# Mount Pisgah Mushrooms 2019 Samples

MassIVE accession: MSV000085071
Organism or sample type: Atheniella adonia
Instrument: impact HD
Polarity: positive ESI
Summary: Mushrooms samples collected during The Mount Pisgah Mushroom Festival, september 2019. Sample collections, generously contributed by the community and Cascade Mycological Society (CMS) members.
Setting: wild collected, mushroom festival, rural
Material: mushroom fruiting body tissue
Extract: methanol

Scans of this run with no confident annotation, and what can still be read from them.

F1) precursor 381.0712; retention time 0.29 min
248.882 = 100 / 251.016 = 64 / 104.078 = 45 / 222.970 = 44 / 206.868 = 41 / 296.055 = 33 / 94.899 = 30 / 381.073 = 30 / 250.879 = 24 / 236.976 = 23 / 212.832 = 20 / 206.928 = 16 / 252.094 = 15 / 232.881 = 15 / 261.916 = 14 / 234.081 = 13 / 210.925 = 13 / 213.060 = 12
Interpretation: Reads as inorganic or metal-containing ion. Confidence 0.80.

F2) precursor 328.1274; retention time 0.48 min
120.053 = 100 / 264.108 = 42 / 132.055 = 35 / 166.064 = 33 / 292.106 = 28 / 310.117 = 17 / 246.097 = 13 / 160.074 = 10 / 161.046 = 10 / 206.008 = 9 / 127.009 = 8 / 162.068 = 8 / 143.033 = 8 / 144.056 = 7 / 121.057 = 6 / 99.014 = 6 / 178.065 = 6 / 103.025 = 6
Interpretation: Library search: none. No confident formula. Precursor loses H2O to 310.117, 2 H2O to 292.106. Small ions: 132.055 C7H6N3+.

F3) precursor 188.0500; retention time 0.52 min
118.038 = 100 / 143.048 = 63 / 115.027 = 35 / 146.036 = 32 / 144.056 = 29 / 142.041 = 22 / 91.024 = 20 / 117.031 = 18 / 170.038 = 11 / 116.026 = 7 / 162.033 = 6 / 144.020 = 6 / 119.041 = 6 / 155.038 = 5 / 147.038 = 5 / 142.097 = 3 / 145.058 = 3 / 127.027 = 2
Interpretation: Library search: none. No confident formula. Precursor loses H2O to 170.038.

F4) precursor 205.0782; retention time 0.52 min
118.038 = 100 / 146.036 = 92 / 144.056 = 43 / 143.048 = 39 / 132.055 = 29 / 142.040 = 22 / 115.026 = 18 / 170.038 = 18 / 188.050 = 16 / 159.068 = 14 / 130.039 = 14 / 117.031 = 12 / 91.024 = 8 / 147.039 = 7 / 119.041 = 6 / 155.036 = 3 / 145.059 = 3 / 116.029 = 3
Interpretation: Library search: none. No confident formula. Precursor loses NH3 to 188.050.

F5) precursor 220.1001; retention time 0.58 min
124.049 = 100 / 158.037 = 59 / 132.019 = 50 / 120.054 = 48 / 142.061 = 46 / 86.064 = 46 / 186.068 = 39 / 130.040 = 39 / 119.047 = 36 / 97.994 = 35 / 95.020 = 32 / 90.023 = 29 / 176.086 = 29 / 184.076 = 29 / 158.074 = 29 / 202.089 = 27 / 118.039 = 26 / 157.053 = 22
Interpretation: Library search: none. No confident formula. Precursor loses H2O to 202.089.

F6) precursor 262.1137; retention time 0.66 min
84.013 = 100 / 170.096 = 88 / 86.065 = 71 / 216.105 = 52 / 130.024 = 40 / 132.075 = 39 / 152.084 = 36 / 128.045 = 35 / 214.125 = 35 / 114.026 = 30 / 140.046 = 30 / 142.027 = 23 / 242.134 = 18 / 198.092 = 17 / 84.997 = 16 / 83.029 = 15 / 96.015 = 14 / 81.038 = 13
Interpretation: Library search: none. No confident formula.

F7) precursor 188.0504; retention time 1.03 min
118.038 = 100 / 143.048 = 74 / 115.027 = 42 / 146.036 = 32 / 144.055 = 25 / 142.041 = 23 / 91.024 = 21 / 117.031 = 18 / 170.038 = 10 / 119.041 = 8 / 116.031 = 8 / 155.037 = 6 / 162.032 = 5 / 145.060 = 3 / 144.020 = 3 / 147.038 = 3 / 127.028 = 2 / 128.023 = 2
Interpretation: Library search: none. No confident formula. Precursor loses H2O to 170.038.

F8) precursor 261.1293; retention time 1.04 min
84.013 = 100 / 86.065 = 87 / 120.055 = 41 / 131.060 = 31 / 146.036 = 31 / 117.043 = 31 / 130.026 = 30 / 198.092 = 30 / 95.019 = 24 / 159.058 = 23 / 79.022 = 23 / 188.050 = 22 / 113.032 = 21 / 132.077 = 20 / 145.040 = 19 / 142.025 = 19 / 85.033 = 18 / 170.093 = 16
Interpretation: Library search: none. No confident formula.

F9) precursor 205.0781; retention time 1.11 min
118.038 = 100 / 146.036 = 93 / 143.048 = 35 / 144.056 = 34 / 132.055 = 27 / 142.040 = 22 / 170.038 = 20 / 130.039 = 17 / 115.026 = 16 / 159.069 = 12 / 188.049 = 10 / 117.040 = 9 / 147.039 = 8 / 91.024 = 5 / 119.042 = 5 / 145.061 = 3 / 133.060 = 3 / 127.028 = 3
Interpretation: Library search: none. No confident formula.

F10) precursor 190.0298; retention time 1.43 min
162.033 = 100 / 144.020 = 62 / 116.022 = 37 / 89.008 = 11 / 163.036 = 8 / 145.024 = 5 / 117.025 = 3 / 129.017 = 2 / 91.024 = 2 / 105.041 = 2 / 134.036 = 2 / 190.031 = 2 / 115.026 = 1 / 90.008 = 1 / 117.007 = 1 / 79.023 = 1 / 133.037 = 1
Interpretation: Likely calcium adduct ion: CaC6H13NOCl+. Confidence 0.62.

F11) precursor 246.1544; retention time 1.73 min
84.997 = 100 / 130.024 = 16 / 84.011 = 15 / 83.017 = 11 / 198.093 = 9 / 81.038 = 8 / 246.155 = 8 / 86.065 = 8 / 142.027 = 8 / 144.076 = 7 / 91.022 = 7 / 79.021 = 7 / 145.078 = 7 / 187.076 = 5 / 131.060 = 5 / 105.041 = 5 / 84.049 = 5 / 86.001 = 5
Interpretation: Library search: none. No confident formula. Small ions: 144.076 C5H10N3O2+.

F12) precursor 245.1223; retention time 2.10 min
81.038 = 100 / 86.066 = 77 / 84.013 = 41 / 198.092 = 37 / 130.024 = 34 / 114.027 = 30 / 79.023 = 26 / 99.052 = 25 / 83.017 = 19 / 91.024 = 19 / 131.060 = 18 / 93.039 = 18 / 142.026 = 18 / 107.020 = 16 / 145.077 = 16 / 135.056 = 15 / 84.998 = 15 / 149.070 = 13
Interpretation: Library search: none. No confident formula.

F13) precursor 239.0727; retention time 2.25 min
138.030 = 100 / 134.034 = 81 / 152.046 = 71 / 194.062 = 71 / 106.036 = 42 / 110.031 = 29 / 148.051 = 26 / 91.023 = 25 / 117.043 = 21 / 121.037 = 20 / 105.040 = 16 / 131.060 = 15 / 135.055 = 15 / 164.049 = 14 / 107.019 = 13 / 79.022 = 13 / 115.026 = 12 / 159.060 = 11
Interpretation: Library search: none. No confident formula.

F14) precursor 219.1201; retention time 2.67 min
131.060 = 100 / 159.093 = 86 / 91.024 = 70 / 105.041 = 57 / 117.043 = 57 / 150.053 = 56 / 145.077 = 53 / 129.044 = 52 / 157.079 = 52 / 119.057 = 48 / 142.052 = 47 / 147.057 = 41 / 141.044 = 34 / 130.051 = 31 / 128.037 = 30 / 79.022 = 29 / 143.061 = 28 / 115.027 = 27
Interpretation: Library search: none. No confident formula.

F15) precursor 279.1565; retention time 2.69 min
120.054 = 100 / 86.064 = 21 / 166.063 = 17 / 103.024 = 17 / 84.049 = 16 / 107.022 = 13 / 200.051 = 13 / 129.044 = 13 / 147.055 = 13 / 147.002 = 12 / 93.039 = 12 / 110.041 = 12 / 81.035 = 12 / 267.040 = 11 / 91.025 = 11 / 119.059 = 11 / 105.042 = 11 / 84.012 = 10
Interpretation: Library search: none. No confident formula. Small ions: 129.044 C8H5N2+.
